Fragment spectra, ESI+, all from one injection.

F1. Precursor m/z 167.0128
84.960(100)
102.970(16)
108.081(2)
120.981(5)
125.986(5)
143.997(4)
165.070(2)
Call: Reads as inorganic or metal-containing ion. (p = 0.80). RT = 197 s

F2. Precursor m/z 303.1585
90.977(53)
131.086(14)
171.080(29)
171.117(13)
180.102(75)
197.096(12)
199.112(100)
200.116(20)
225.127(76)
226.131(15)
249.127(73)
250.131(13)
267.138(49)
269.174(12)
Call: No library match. Formula: undetermined. Precursor loses 2 H2O to 267.138, 3 H2O to 249.127, C5H8O4 to 171.117. Low-mass fragments fit 171.117 C13H15+, 131.086 C10H11+. RT = 205 s

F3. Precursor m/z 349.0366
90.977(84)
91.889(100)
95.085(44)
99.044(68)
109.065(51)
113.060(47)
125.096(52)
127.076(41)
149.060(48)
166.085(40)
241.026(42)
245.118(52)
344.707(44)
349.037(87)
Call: Composition C12H14KN4O4S+; not identified further. This ion alone may not settle the call. RT = 204 s

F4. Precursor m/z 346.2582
60.045(100) (C2H6NO+)
99.081(7) (C6H11O+)
109.102(7) (C8H13+)
123.081(7) (C8H11O+)
139.112(9) (C9H15O+)
142.123(7) (C8H16NO+)
160.133(11) (C8H18NO2+ (loss of C10H18O3))
173.118(8) (C9H17O3+ (loss of C9H19NO2))
211.133(11)
275.201(9) (C18H27O2+ (loss of H9NO3))
277.086(7)
293.211(8) (C18H29O3+ (loss of 2 H2O + NH3))
295.096(20)
346.258(20) (C18H36NO5+ (precursor))
Call: Ion formula probably C18H36NO5+. (p = 0.57). RT = 199 s

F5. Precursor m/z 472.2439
91.887(3)
91.890(3)
108.081(4)
124.076(3)
138.092(3)
150.092(3)
168.065(4) (C8H10NO3+)
168.102(26) (C9H14NO2+)
180.102(100) (C10H14NO2+)
181.106(9)
293.186(9) (C16H25N2O3+ (loss of C9H9NO3))
303.170(26) (C17H23N2O3+ (loss of C8H11NO3))
304.173(7)
347.160(18) (C18H23N2O5+ (loss of C7H11NO))
Call: Ion formula probably C25H34N3O6+. (p = 0.60). RT = 204 s

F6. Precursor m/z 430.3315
81.070(4) (C6H9+)
89.060(4)
90.977(7)
95.086(5) (C7H11+)
99.044(5) (C5H7O2+)
100.076(8) (C5H10NO+)
107.085(4) (C8H11+)
128.071(49) (C6H10NO2+)
133.101(4) (C10H13+)
135.081(5) (C9H11O+)
158.964(5)
161.133(10) (C12H17+)
273.221(6) (C19H29O+ (loss of C8H15NO2))
430.332(100) (C27H44NO3+ (precursor))
Call: Ion C27H44NO3+, likely [M+H]+ of C27H43NO3; structure open. (p = 0.84). RT = 204 s

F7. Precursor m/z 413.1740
57.070(3) (C4H9+)
70.065(3) (C4H8N+)
128.107(6) (C7H14NO+)
154.123(6) (C9H16NO+)
208.063(3) (C7H14NO4S+)
243.032(7) (C10H11O5S+ (loss of C9H18N2O))
260.059(2) (C10H14NO5S+ (loss of C9H15NO))
269.048(2) (C12H13O5S+ (loss of C7H16N2O))
286.074(10) (C12H16NO5S+ (loss of C7H13NO))
288.071(2)
329.116(19) (C14H21N2O5S+ (loss of C5H8O))
330.118(4)
331.113(4)
413.174(100) (C19H29N2O6S+ (precursor))
Call: Ion formula probably C19H29N2O6S+. This spectrum alone may not be enough to confirm it. (p = 0.59). RT = 200 s

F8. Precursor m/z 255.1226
105.034(18) (C7H5O+ benzoyl)
121.029(6) (C7H5O2+ (*OC(=O)c1ccccc1))
149.060(100) (C9H9O2+ (*CCOC(=O)c1ccccc1))
150.063(12)
169.086(6) (C9H13O3+ (loss of C4H6O2))
179.070(3)
Call: Likely 2-[2-(2-hydroxyethoxy)ethoxy]ethyl benzoate, O=C(OCCOCCOCCO)c1ccccc1 (C13H18O5, [M+H]+). Class: Benzene and substituted derivatives. (p = 0.79). RT = 199 s.
Ranked candidates for C13H18O5 [M+H]+: 2-[2-(2-hydroxyethoxy)ethoxy]ethyl benzoate, O=C(OCCOCCOCCO)c1ccccc1 (79%); none of these (21%)

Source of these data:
Organism or sample type: Homo sapiens
Acquired on: Q Exactive
Study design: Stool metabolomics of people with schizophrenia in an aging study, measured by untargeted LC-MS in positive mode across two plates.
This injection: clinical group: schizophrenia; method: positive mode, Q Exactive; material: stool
Data set: Schizophrenia and aging study
